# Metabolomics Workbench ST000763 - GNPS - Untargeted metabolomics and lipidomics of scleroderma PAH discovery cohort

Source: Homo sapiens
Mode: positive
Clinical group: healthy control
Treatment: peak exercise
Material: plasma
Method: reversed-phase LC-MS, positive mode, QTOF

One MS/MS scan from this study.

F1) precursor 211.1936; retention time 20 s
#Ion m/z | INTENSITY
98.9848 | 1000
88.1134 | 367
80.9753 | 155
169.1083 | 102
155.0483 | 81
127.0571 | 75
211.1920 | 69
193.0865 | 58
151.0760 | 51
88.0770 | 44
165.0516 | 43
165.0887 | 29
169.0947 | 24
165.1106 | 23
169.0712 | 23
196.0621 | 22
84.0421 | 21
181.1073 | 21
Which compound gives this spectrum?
Formula: undetermined. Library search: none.
